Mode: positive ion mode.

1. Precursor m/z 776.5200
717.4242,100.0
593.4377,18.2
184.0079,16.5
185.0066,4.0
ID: Ion formula C42H76NNaO8P+; adduct and structure open. This scan alone may not settle the call. Much of the strong signal is not assigned to this ion. Eluted at 16.6 min.

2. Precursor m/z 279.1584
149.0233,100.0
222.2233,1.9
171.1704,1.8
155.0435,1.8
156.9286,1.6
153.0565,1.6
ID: C16H23O4+; most likely C16H22O4 as [M+H]+. No structure assigned. Class: Benzene and substituted derivatives. Eluted at 17.0 min.
Possible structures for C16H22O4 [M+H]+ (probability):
Dibutyl phthalate, CCCCOC(=O)c1ccccc1C(=O)OCCCC 0.29
Diisobutyl phthalate, CC(C)COC(=O)c1ccccc1C(=O)OCC(C)C 0.08
Octyl hydrogen phthalate, CCCCCCCCOC(=O)c1ccccc1C(=O)O 0.07
something else 0.56

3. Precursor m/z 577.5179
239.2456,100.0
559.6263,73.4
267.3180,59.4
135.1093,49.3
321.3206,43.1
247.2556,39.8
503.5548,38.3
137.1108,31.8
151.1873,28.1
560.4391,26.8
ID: Ion formula probably C37H69O4+. Eluted at 17.1 min.

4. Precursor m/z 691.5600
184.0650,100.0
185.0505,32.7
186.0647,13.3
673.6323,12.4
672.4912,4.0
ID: Reads as inorganic or metal-containing ion. This scan alone may not settle the call. Eluted at 17.2 min.

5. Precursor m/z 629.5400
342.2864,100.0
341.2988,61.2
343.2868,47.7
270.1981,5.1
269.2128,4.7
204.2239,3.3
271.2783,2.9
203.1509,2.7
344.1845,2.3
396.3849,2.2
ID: Ion formula probably C41H71O4+. The selected precursor is its M+2 isotope peak. Eluted at 17.3 min.

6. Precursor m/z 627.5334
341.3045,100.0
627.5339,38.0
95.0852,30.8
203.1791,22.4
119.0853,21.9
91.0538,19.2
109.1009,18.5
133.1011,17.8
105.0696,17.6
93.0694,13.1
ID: Ion formula probably C41H71O4+. Eluted at 17.3 min.

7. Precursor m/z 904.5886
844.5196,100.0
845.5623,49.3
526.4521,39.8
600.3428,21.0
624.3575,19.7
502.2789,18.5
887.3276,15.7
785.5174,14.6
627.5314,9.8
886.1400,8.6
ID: Ion formula probably C47H87NO13P+. Eluted at 17.3 min.

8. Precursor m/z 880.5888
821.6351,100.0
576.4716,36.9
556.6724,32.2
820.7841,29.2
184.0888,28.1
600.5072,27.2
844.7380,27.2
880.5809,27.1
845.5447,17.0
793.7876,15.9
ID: Ion formula probably C45H87NO13P+. This scan alone may not settle the call. Much of the strong signal is not assigned to this ion. Eluted at 17.4 min.

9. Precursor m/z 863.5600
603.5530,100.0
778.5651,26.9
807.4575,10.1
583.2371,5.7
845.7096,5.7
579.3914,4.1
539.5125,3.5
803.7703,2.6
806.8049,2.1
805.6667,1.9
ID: Ion formula probably C45H84O13P+. This scan alone may not settle the call. Eluted at 17.4 min.

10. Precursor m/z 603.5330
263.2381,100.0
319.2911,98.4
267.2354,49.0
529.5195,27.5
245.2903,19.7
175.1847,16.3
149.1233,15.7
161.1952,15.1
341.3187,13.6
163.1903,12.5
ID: Ion formula probably C39H71O4+. Eluted at 17.5 min.

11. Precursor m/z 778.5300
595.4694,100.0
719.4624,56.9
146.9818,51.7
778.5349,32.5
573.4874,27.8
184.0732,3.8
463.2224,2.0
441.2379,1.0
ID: Ion formula probably C42H78NNaO8P+. Class: Glycerophospholipids. Eluted at 17.6 min.

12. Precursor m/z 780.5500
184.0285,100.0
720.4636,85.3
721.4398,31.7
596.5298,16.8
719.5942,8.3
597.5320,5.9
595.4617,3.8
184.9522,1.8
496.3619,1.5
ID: Ion formula probably C44H79NO8P+. This scan alone may not settle the call. Much of the strong signal is not assigned to this ion. Eluted at 17.8 min.

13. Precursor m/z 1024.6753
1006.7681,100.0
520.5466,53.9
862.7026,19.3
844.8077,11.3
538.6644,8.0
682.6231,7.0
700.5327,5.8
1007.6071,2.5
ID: Ion formula probably C52H98NO18+. This scan alone may not settle the call. Much of the strong signal is not assigned to this ion. Eluted at 17.8 min.

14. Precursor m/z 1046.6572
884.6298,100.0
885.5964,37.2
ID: Ion formula probably C52H97NNaO18+. Another ion of the same compound would help confirm this. Eluted at 17.9 min.

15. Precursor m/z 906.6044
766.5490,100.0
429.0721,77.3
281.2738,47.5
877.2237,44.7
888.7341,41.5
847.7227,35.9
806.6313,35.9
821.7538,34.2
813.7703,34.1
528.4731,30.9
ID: Ion formula probably C47H89NO13P+. Another ion of the same compound would help confirm this. Eluted at 18.0 min.

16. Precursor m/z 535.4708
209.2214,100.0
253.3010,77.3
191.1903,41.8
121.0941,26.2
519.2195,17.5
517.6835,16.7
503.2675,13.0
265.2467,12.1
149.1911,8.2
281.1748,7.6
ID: Ion formula C34H63O4+; adduct and structure open. This scan alone may not settle the call. Much of the strong signal is not assigned to this ion. Eluted at 18.2 min.

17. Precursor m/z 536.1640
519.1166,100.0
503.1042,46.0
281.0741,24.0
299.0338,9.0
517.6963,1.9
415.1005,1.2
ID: Reads as siloxane background ion. This scan alone may not settle the call. Eluted at 18.7 min.

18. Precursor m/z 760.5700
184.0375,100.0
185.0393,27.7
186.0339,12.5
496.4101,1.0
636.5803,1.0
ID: Ion formula probably C45H78NO8+. Eluted at 19.5 min.

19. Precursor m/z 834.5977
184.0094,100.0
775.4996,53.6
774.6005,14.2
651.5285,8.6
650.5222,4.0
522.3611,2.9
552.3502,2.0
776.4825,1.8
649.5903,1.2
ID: Ion formula probably C48H85NO8P+. This scan alone may not settle the call. Eluted at 19.9 min.

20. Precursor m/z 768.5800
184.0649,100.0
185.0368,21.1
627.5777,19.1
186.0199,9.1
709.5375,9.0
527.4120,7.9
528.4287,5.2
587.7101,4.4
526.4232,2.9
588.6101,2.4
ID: Ion formula probably C44H81NO7P+. The selected precursor is its M+2 isotope peak. Eluted at 19.9 min.

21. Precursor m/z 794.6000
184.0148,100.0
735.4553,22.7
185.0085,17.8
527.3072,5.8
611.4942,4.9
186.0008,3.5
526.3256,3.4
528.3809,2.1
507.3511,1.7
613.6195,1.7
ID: Ion formula probably C46H85NO7P+. This scan alone may not settle the call. Eluted at 19.9 min.

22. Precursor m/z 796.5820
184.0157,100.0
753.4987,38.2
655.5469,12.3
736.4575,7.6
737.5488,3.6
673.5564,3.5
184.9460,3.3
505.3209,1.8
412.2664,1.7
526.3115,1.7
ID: Ion formula probably C45H83NO8P+. Eluted at 20.0 min.

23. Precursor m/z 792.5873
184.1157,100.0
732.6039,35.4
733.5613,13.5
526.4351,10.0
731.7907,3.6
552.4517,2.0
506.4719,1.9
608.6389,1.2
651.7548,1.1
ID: Ion formula probably C46H83NO7P+. Much of the strong signal is not assigned to this ion. Eluted at 20.0 min.

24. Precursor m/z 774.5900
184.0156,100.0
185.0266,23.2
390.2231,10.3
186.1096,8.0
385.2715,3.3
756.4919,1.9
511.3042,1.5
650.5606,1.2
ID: Ion formula probably C43H83NO8P+. The selected precursor is its M+2 isotope peak. Eluted at 20.1 min.

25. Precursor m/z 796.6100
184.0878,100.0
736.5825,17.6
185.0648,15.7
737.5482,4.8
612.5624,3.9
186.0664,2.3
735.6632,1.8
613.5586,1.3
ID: Ion formula probably C46H85NO7P+. The selected precursor is its M+2 isotope peak. Eluted at 20.1 min.

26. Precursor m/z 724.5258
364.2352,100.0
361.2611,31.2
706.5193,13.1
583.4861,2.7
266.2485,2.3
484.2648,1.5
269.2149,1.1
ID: Ion formula probably C41H75NO7P+. This scan alone may not settle the call. Eluted at 20.2 min.

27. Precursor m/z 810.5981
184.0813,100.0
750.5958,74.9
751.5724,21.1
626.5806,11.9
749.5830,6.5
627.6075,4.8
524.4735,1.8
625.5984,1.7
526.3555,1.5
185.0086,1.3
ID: Ion formula probably C46H85NO8P+. Eluted at 20.6 min.

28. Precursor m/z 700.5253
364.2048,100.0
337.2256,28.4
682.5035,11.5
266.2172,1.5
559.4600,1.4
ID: Ion formula probably C39H75NO7P+. This scan alone may not settle the call. Eluted at 20.7 min.

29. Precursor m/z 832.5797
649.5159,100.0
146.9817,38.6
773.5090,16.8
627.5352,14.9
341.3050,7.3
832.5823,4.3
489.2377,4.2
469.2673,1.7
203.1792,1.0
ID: Losses from the precursor: C3H9N to 773.5090. A weak lead: PC 38:4, C46H84NO8P, [M+Na]+. Eluted at 20.8 min.

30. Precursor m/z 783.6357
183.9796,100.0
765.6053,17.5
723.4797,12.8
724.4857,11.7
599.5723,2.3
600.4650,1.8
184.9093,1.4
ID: A weak lead: SM 40:3;O2, C45H87N2O6P, [M+H]+. This scan alone may not settle the call. Eluted at 20.8 min.

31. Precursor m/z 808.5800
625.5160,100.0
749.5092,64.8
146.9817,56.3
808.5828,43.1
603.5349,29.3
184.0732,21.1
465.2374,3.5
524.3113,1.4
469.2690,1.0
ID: Losses from the precursor: C3H9N to 749.5092. Ion formula probably C44H84NNaO8P+. Class: Glycerophospholipids. Eluted at 21.1 min.

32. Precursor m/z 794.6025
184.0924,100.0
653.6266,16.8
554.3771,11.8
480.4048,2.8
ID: Ion formula probably C46H85NO7P+. This scan alone may not settle the call. Much of the strong signal is not assigned to this ion. Eluted at 21.1 min.

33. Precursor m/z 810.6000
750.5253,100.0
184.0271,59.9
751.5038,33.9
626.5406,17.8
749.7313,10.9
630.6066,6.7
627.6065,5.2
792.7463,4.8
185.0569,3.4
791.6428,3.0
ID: Ion formula probably C46H85NO8P+. Eluted at 21.1 min.

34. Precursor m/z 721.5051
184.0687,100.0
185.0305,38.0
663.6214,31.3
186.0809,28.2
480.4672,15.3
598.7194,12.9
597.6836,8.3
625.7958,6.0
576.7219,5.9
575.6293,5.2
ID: Ion formula probably C38H73O12+. This scan alone may not settle the call. Much of the strong signal is not assigned to this ion. Eluted at 21.3 min.

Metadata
Source: Homo sapiens
Mass spectrometer: LTQ Velos ETD
Method: LC-MS/MS lipidomics, positive mode
Clinical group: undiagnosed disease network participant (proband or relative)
Material: blood plasma
Data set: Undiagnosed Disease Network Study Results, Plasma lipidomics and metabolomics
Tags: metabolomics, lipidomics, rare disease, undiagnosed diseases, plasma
